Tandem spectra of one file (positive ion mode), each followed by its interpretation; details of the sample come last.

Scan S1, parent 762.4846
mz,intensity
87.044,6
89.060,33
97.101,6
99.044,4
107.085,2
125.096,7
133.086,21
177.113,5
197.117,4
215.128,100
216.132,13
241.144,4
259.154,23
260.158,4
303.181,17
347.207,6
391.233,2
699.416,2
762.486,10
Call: C35H72NO16+; most likely C35H68O16 as [M+NH4]+. No structure assigned. Retention time: 7.0 min.
Assigned peaks: 762.486 C35H72NO16+ (precursor); 347.207 C17H31O7+; 303.181 C15H27O6+; 259.154 C13H23O5+; 215.128 C11H19O4+; 125.096 C8H13O+; 99.044 C5H7O2+; 97.101 C7H13+; 89.060 C4H9O2+; 87.044 C4H7O2+

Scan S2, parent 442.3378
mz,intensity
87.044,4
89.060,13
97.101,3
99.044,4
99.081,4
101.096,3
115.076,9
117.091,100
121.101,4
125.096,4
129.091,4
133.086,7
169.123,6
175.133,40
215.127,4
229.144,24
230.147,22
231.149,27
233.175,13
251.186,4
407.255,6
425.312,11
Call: Best ion formula, uncertain: C21H48NO8+. Retention time: 7.0 min.
Assigned peaks: 425.312 C21H45O8+ (loss of NH3); 251.186 C12H27O5+ (loss of C9H21NO3); 233.175 C12H25O4+; 229.144 C12H21O4+; 215.127 C11H19O4+; 175.133 C9H19O3+; 169.123 C10H17O2+; 125.096 C8H13O+; 121.101 C9H13+; 117.091 C6H13O2+; 115.076 C6H11O2+; 99.081 C6H11O+; 89.060 C4H9O2+; 87.044 C4H7O2+
Possible structures for C21H44O8 [M+NH4]+ (probability): 40% PPG (7), CC(O)COC(C)COC(C)COC(C)COC(C)COC(C)COC(C)CO; 60% not listed

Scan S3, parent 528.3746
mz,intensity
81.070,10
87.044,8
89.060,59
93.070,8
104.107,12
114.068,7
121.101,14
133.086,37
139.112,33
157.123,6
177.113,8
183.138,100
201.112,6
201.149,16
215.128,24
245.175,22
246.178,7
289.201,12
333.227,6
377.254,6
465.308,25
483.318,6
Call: C25H54NO10+; most likely C25H50O10 as [M+NH4]+. No structure assigned. Retention time: 6.9 min.
Assigned peaks: 483.318 C23H47O10+ (loss of C2H7N); 465.308 C23H45O9+ (loss of C2H9NO); 289.201 C15H29O5+; 245.175 C13H25O4+; 215.128 C11H19O4+; 201.149 C11H21O3+; 201.112 C10H17O4+; 183.138 C11H19O2+; 157.123 C9H17O2+; 139.112 C9H15O+; 121.101 C9H13+; 93.070 C7H9+; 89.060 C4H9O2+; 87.044 C4H7O2+; 81.070 C6H9+

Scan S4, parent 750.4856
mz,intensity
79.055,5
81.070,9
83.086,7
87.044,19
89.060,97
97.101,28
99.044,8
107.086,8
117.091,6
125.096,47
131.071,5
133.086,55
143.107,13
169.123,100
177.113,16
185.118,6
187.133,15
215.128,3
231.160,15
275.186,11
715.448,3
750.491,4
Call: C34H72NO16+; most likely C34H68O16 as [M+NH4]+. No structure assigned. Retention time: 6.8 min.
Assigned peaks: 750.491 C34H72NO16+ (precursor); 275.186 C14H27O5+; 231.160 C12H23O4+; 187.133 C10H19O3+; 185.118 C10H17O3+; 169.123 C10H17O2+; 143.107 C8H15O2+; 131.071 C6H11O3+; 125.096 C8H13O+; 117.091 C6H13O2+; 107.086 C8H11+; 99.044 C5H7O2+; 97.101 C7H13+; 89.060 C4H9O2+; 87.044 C4H7O2+; 83.086 C6H11+; 81.070 C6H9+; 79.055 C6H7+

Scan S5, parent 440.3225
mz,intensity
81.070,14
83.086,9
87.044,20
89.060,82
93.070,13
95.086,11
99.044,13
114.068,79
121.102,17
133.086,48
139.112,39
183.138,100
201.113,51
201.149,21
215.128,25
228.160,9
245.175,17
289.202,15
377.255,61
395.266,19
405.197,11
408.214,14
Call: C21H46NO8+; most likely C21H42O8 as [M+NH4]+. No structure assigned. Retention time: 6.7 min.
Assigned peaks: 395.266 C19H39O8+ (loss of C2H7N); 377.255 C19H37O7+ (loss of C2H9NO); 228.160 C12H22NO3+; 215.128 C11H19O4+; 201.149 C11H21O3+; 201.113 C10H17O4+; 183.138 C11H19O2+; 139.112 C9H15O+; 121.102 C9H13+; 99.044 C5H7O2+; 95.086 C7H11+; 93.070 C7H9+; 89.060 C4H9O2+; 87.044 C4H7O2+; 83.086 C6H11+; 81.070 C6H9+

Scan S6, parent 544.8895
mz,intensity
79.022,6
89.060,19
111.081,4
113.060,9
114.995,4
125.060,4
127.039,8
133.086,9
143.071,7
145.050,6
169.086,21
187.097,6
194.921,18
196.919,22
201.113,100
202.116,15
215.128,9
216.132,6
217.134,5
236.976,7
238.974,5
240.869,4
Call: Small ions: 169.086 C9H13O3+, 145.050 C6H9O4+, 143.071 C7H11O3+, 127.039 C6H7O3+, 113.060 C6H9O2+, 89.060 C4H9O2+. Often a marker: 89.060 (polyethylene glycol unit); isomers are possible. Retention time: 6.6 min.

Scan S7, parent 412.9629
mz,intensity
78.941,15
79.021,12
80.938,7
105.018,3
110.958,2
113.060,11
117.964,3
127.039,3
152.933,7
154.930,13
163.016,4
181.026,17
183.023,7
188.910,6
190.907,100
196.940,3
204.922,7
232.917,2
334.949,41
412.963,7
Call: Reads as inorganic or metal-containing ion. Retention time: 7.0 min.

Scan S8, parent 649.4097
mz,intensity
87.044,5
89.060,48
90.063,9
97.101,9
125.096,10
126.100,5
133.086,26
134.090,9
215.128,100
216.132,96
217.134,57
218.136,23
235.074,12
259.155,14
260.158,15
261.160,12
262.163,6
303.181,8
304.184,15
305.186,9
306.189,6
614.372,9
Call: Small ions: 125.096 C8H13O+, 97.101 C7H13+, 89.060 C4H9O2+, 87.044 C4H7O2+. Often a marker: 89.060 (polyethylene glycol unit); isomers are possible. Retention time: 6.8 min.

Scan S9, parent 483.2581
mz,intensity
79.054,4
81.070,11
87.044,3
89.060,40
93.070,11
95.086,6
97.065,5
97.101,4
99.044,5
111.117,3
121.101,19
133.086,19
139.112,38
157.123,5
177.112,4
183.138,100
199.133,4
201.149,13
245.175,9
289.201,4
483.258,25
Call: Best ion formula, uncertain: C23H40NaO9+. This ion alone may not settle the call. Retention time: 6.9 min.
Assigned peaks: 483.258 C23H40NaO9+ (precursor); 245.175 C13H25O4+; 201.149 C11H21O3+; 183.138 C11H19O2+; 157.123 C9H17O2+; 139.112 C9H15O+; 121.101 C9H13+; 99.044 C5H7O2+; 97.065 C6H9O+; 95.086 C7H11+; 93.070 C7H9+; 89.060 C4H9O2+; 81.070 C6H9+

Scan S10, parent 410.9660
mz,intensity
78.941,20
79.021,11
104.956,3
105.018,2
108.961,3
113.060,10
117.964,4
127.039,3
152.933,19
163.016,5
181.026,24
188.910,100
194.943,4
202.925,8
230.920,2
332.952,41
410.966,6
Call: Reads as inorganic or metal-containing ion. Retention time: 7.0 min.

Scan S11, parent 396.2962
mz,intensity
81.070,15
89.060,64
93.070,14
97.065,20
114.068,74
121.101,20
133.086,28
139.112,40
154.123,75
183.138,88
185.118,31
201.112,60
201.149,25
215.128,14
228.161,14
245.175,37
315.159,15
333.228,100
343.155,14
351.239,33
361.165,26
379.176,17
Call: Best ion formula, uncertain: C19H42NO7+. This scan alone may not settle the call. Retention time: 6.6 min.
Assigned peaks: 351.239 C17H35O7+ (loss of C2H7N); 333.228 C17H33O6+ (loss of C2H9NO); 215.128 C11H19O4+ (loss of C8H23NO3); 201.149 C11H21O3+ (loss of C8H21NO4); 201.112 C10H17O4+ (loss of C9H25NO3); 185.118 C10H17O3+; 183.138 C11H19O2+; 154.123 C9H16NO+; 139.112 C9H15O+; 121.101 C9H13+; 97.065 C6H9O+; 93.070 C7H9+; 89.060 C4H9O2+; 81.070 C6H9+

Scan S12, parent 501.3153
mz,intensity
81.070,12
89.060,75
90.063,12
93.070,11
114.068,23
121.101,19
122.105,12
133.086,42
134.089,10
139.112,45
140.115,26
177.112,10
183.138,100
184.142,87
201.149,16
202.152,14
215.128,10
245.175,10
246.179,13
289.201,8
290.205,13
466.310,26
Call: Small ions: 139.112 C9H15O+, 121.101 C9H13+, 93.070 C7H9+, 89.060 C4H9O2+, 81.070 C6H9+. Often a marker: 89.060 (polyethylene glycol unit); isomers are possible. Retention time: 6.9 min.

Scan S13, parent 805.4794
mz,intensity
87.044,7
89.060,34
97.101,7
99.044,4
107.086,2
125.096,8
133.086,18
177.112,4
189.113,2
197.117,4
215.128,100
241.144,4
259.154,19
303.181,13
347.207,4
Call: Best ion formula, uncertain: C37H73O18+. Retention time: 7.1 min.
Assigned peaks: 347.207 C17H31O7+; 303.181 C15H27O6+; 259.154 C13H23O5+; 215.128 C11H19O4+; 197.117 C11H17O3+; 125.096 C8H13O+; 99.044 C5H7O2+; 97.101 C7H13+; 89.060 C4H9O2+; 87.044 C4H7O2+

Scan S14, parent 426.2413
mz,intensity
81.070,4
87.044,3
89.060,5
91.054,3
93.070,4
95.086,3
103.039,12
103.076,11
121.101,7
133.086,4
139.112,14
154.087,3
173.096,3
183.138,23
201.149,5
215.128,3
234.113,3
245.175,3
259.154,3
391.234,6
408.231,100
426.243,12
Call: [M+H]+ of C23H36ClNO4; a weak lead is CC(=CCC1CCCC2(CCCC2C(C)C=CC(O)C=C(Cl)CCO)N1)C(=O)O or something close to it. Retention time: 6.8 min.
Assigned peaks: 426.243 C23H37ClNO4+ (precursor); 408.231 C23H35ClNO3+ (loss of H2O); 201.149 C11H21O3+; 183.138 C11H19O2+; 139.112 C9H15O+; 121.101 C9H13+; 103.076 C5H11O2+; 103.039 C4H7O3+
Possible structures for C23H36ClNO4 [M+H]+ (probability): 33% CC(=CCC1CCCC2(CCCC2C(C)C=CC(O)C=C(Cl)CCO)N1)C(=O)O; 67% not listed

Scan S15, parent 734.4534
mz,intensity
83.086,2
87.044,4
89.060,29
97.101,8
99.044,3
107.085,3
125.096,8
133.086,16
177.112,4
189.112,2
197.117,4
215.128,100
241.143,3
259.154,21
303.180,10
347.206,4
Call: C33H68NO16+; most likely C33H64O16 as [M+NH4]+. No structure assigned. Retention time: 6.9 min.
Assigned peaks: 303.180 C15H27O6+; 259.154 C13H23O5+; 215.128 C11H19O4+; 197.117 C11H17O3+; 125.096 C8H13O+; 97.101 C7H13+; 89.060 C4H9O2+; 87.044 C4H7O2+

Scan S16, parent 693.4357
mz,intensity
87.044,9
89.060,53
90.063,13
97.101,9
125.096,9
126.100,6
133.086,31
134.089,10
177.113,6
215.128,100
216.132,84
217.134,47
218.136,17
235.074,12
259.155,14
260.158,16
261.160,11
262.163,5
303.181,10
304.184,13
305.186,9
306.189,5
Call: Small ions: 125.096 C8H13O+, 97.101 C7H13+, 89.060 C4H9O2+, 87.044 C4H7O2+. Often a marker: 89.060 (polyethylene glycol unit); isomers are possible. Retention time: 6.9 min.

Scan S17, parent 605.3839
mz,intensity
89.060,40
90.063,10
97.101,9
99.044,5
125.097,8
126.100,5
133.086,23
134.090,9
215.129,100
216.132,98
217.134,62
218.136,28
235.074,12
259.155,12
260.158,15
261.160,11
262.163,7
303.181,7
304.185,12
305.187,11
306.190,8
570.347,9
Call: Small ions: 125.097 C8H13O+, 99.044 C5H7O2+, 97.101 C7H13+, 89.060 C4H9O2+. Often a marker: 89.060 (polyethylene glycol unit); isomers are possible. Retention time: 6.8 min.

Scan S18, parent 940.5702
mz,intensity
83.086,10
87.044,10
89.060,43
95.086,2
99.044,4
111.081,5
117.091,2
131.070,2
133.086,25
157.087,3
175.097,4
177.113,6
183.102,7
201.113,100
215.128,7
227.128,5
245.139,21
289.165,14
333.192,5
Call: Small ions: 111.081 C7H11O+, 89.060 C4H9O2+, 87.044 C4H7O2+, 83.086 C6H11+. Often a marker: 89.060 (polyethylene glycol unit); isomers are possible. Retention time: 6.8 min.

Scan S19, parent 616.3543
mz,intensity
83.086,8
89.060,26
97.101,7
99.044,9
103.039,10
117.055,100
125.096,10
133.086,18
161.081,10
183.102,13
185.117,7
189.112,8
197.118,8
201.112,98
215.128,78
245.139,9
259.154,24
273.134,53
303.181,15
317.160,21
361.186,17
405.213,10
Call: C27H54NO14+; most likely C27H50O14 as [M+NH4]+. No structure assigned. Class: Carboxylic acids and derivatives. This scan alone may not settle the call. Retention time: 7.0 min.
Assigned peaks: 317.160 C15H25O7+; 303.181 C15H27O6+; 273.134 C13H21O6+; 259.154 C13H23O5+; 245.139 C12H21O5+; 215.128 C11H19O4+; 201.112 C10H17O4+; 197.118 C11H17O3+; 189.112 C9H17O4+; 185.117 C10H17O3+; 183.102 C10H15O3+; 161.081 C7H13O4+; 125.096 C8H13O+; 117.055 C5H9O3+; 103.039 C4H7O3+; 99.044 C5H7O2+; 97.101 C7H13+; 89.060 C4H9O2+; 83.086 C6H11+

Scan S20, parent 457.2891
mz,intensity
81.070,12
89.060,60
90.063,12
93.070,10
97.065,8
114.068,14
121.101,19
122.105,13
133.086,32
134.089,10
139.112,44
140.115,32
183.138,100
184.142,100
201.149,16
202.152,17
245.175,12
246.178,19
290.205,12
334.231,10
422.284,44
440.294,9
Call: Small ions: 139.112 C9H15O+, 121.101 C9H13+, 97.065 C6H9O+, 93.070 C7H9+, 89.060 C4H9O2+, 81.070 C6H9+. Often a marker: 89.060 (polyethylene glycol unit); isomers are possible. Retention time: 6.9 min.

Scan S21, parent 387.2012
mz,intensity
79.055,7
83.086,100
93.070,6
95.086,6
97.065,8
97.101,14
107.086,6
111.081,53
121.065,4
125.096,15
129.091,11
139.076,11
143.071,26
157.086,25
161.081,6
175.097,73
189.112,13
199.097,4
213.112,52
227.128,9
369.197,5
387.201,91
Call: Best ion formula, uncertain: C19H31O8+. Retention time: 6.9 min.
Assigned peaks: 387.201 C19H31O8+ (precursor); 227.128 C12H19O4+ (loss of C7H12O4); 213.112 C11H17O4+ (loss of C8H14O4); 199.097 C10H15O4+ (loss of C9H16O4); 189.112 C9H17O4+ (loss of C10H14O4); 175.097 C8H15O4+; 161.081 C7H13O4+; 157.086 C8H13O3+; 143.071 C7H11O3+; 139.076 C8H11O2+; 129.091 C7H13O2+; 125.096 C8H13O+; 121.065 C8H9O+; 111.081 C7H11O+; 107.086 C8H11+; 97.101 C7H13+; 97.065 C6H9O+; 95.086 C7H11+; 93.070 C7H9+; 83.086 C6H11+; 79.055 C6H7+

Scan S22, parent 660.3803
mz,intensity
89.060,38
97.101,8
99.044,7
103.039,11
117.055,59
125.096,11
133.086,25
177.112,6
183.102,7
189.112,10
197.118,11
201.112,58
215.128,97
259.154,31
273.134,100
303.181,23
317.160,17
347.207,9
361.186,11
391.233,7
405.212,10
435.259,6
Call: C29H58NO15+; most likely C29H54O15 as [M+NH4]+. No structure assigned. Class: Carboxylic acids and derivatives. This scan alone may not settle the call. Retention time: 7.1 min.
Assigned peaks: 435.259 C21H39O9+; 391.233 C19H35O8+; 361.186 C17H29O8+; 347.207 C17H31O7+; 317.160 C15H25O7+; 303.181 C15H27O6+; 273.134 C13H21O6+; 259.154 C13H23O5+; 215.128 C11H19O4+; 201.112 C10H17O4+; 197.118 C11H17O3+; 189.112 C9H17O4+; 183.102 C10H15O3+; 125.096 C8H13O+; 117.055 C5H9O3+; 103.039 C4H7O3+; 99.044 C5H7O2+; 97.101 C7H13+; 89.060 C4H9O2+
Possible structures for C29H54O15 [M+NH4]+ (probability): 17% O=C(O)CCCCCCCC(=O)OCCOCCOCCOCCOCCOCCOCCOCCOCCOCC(=O)O (in silico); 83% not listed

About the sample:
Source given for the study: environmental samples
MS platform: Q Exactive
Sample: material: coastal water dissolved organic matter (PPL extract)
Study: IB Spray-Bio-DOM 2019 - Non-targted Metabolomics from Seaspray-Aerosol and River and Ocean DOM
